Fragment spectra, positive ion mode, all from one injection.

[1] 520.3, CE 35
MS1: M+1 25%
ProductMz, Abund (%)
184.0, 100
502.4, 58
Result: C26H51NO7P+; most likely C26H50NO7P as [M+H]+. No structure assigned. Likely class: Glycerophospholipids. A better scan would help confirm this. Retention time: 38.7 min.

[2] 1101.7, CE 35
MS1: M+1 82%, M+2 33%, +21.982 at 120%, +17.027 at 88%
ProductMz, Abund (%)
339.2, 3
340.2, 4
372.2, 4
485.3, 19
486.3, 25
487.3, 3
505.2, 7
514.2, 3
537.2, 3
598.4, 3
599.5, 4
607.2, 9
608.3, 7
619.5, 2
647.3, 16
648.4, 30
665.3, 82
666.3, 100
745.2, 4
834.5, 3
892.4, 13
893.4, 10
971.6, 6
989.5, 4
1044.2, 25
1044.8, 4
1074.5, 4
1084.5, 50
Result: [M+H]+ of C60H92N8O11; a weak lead is Aureobasidin A, CCC(C)C1NC(=O)C2CCCN2C(=O)C(Cc2ccccc2)N(C)C(=O)C(Cc2ccccc2)NC(=O)C(C(C)C)N(C)C(=O)C(C(C)CC)OC(=O)C(C(C)(C)O)N(C)C(=O)C(CC(C)C)NC(=O)C(C(C)C)N(C)C1=O or something close to it. Retention time: 38.6 min.
Structure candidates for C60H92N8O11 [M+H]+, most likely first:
- Aureobasidin A, CCC(C)C1NC(=O)C2CCCN2C(=O)C(Cc2ccccc2)N(C)C(=O)C(Cc2ccccc2)NC(=O)C(C(C)C)N(C)C(=O)C(C(C)CC)OC(=O)C(C(C)(C)O)N(C)C(=O)C(CC(C)C)NC(=O)C(C(C)C)N(C)C1=O, p=57%
- other, p=43%

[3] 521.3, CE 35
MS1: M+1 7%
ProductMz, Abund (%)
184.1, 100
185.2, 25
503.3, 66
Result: Tentatively the lipid LPC 18:2 (C26H50NO7P, [M+H]+). The selected precursor is its M+1 isotope peak. Retention time: 38.7 min.

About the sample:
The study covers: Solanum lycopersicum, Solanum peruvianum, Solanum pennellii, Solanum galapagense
Mass spectrometer: LTQ-FT (Thermo Fisher Scientific)
Sample: organism: Solanum peruvianum; tissue: fruit; cultivar: LA3858
Project: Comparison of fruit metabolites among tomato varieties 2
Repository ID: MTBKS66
